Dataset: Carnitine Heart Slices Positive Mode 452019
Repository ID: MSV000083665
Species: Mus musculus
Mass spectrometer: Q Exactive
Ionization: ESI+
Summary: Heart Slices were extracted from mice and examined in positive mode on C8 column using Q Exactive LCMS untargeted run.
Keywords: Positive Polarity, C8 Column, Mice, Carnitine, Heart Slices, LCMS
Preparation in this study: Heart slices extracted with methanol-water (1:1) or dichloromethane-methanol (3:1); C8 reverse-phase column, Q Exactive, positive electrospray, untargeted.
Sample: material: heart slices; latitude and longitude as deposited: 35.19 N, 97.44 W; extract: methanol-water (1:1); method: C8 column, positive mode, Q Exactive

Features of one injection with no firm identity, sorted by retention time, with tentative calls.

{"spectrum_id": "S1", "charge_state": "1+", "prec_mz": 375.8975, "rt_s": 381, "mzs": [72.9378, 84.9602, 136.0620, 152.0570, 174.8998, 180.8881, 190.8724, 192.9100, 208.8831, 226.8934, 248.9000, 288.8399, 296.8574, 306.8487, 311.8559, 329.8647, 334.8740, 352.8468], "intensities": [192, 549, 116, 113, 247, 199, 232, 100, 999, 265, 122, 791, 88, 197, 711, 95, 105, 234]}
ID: Likely inorganic or metal-containing ion. (p = 0.80)

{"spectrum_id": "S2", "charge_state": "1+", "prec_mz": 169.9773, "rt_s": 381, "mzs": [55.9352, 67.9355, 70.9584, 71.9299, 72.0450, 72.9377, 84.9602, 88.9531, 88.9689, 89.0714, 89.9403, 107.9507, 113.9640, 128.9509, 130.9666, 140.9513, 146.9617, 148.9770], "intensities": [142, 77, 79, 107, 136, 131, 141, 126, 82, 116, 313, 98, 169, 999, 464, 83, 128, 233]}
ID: Likely inorganic or metal-containing ion. (p = 0.80)

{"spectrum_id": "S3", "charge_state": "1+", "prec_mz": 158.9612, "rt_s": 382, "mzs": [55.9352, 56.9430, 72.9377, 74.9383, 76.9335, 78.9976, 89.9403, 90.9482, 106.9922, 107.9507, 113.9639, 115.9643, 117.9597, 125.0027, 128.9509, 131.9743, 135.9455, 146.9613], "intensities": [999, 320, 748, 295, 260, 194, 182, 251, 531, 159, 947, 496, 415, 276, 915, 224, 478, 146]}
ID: Likely inorganic or metal-containing ion. (p = 0.80)
